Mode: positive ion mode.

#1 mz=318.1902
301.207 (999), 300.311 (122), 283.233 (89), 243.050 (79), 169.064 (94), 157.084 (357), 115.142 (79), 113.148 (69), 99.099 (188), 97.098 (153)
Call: Ion formula C15H28NO6+; adduct and structure open. This scan alone may not settle the call. Much of the strong signal is not assigned to this ion. Retention 16.9 min.

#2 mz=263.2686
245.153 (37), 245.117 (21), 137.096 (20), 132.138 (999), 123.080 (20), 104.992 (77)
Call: Tentative composition C14H35N2O2+. Retention 16.9 min.
Peaks: 132.138 C7H18NO+ (loss of C7H17NO)

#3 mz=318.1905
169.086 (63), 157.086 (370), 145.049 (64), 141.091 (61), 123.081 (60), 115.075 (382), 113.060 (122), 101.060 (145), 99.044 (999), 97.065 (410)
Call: Likely formula C15H24O6 ([M+NH4]+, ion C15H28NO6+). Retention 17.1 min.
Ranked candidates for C15H24O6 [M+NH4]+: CC=COC1C(C2COC(C)(C)O2)OC2OC(C)(C)OC21 (11%) | other (89%)
Peaks: 97.065 C6H9O+ | 99.044 C5H7O2+ | 101.060 C5H9O2+ | 113.060 C6H9O2+ | 115.075 C6H11O2+ | 123.081 C8H11O+ (loss of C7H17NO5) | 141.091 C8H13O2+ (loss of C7H15NO4) | 145.049 C6H9O4+ (loss of C9H19NO2) | 157.086 C8H13O3+ (loss of C7H15NO3) | 169.086 C9H13O3+ (loss of C6H15NO3)

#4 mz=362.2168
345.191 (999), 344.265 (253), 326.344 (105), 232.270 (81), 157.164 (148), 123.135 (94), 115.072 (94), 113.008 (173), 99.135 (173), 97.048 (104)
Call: Likely formula C17H28O7 ([M+NH4]+, ion C17H32NO7+). This scan alone may not settle the call. Retention 17.1 min.
Peaks: 113.008 CH5O6+ | 345.191 C17H29O7+ (loss of NH3)

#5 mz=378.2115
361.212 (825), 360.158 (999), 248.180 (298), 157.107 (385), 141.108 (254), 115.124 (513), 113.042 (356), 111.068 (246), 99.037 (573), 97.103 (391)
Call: Small ions: 115.124 C6H15N2+. Retention 16.9 min.

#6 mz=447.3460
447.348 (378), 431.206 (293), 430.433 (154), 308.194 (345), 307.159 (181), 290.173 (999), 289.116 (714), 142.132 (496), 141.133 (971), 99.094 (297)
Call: Tentative composition C28H47O4+. This scan alone may not settle the call. Much of the strong signal is not assigned to this ion. Retention 17.1 min.

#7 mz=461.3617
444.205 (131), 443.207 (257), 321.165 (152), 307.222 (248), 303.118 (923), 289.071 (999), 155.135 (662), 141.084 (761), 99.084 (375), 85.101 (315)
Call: Tentative composition C29H49O4+. This scan alone may not settle the call. Much of the strong signal is not assigned to this ion. Retention 16.9 min.

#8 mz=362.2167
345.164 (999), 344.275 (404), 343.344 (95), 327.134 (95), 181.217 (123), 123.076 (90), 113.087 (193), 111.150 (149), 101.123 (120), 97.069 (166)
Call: Ion formula C17H32NO7+; adduct and structure open. This scan alone may not settle the call. Retention 16.7 min.

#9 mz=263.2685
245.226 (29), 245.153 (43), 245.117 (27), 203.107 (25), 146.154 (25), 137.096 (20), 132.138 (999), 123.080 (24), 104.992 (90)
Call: Tentative composition C14H35N2O2+. Retention 16.7 min.
Peaks: 132.138 C7H18NO+ (loss of C7H17NO)

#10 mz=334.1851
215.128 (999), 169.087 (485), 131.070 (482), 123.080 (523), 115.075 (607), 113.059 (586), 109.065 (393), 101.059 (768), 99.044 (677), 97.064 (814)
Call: Tentative composition C15H28NO7+. The call may need more than this one scan. Retention 16.8 min.
Peaks: 97.064 C6H9O+ | 99.044 C5H7O2+ | 101.059 C5H9O2+ | 109.065 C7H9O+ | 113.059 C6H9O2+ | 115.075 C6H11O2+ | 123.080 C8H11O+ | 131.070 C6H11O3+ | 169.087 C9H13O3+ (loss of C6H15NO4) | 215.128 C11H19O4+ (loss of C4H9NO3)

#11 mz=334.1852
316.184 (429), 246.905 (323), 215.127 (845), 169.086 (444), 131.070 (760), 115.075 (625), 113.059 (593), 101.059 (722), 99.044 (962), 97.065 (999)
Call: Tentative composition C15H28NO7+. The call may need more than this one scan. Retention 17.0 min.
Peaks: 97.065 C6H9O+ | 99.044 C5H7O2+ | 101.059 C5H9O2+ | 113.059 C6H9O2+ | 115.075 C6H11O2+ | 131.070 C6H11O3+ | 169.086 C9H13O3+ (loss of C6H15NO4) | 215.127 C11H19O4+ (loss of C4H9NO3)

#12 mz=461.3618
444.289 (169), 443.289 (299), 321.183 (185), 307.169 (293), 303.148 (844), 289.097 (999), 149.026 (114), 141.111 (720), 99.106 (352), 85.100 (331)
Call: Ion formula C29H49O4+; adduct and structure open. This scan alone may not settle the call. Much of the strong signal is not assigned to this ion. Retention 17.1 min.

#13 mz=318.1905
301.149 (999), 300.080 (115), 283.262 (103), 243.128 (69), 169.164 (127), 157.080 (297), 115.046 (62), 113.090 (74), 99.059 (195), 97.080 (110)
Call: Ion formula C15H28NO6+; adduct and structure open. This scan alone may not settle the call. Much of the strong signal is not assigned to this ion. Retention 17.2 min.

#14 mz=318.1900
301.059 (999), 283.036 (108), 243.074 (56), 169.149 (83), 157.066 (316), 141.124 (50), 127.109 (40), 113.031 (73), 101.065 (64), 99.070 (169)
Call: Ion formula C15H28NO6+; adduct and structure open. This scan alone may not settle the call. Much of the strong signal is not assigned to this ion. Retention 16.7 min.

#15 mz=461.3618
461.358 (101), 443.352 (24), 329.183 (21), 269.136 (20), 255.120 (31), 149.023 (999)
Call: Tentatively 1-O-decyl 2-O-(9-methyldecyl) benzene-1,2-dicarboxylate, CCCCCCCCCCOC(=O)c1ccccc1C(=O)OCCCCCCCCC(C)C or a related isomer (C29H48O4, [M+H]+). Likely class: Benzene and substituted derivatives. This scan alone may not settle the call. Retention 17.1 min.
Ranked candidates for C29H48O4 [M+H]+: 1-O-decyl 2-O-undecyl benzene-1,2-dicarboxylate, CCCCCCCCCCCOC(=O)c1ccccc1C(=O)OCCCCCCCCCC (22%) | CCCCCCCCCCCCCCOC(=O)c1ccccc1C(=O)OC(C(C)C)C(C)C (4%) | 2-O-heptan-2-yl 1-O-tetradecyl benzene-1,2-dicarboxylate, CCCCCCCCCCCCCCOC(=O)c1ccccc1C(=O)OC(C)CCCCC (3%) | 1-O-decyl 2-O-(9-methyldecyl) benzene-1,2-dicarboxylate, CCCCCCCCCCOC(=O)c1ccccc1C(=O)OCCCCCCCCC(C)C (3%) | other (68%)
Peaks: 149.023 C8H5O3+ | 461.358 C29H49O4+ precursor

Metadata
MS platform: LTQ Velos ETD
Study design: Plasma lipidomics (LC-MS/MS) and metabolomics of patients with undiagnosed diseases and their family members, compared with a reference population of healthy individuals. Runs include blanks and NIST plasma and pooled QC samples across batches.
Method: LC-MS/MS lipidomics, positive mode
Run type: blank
Title: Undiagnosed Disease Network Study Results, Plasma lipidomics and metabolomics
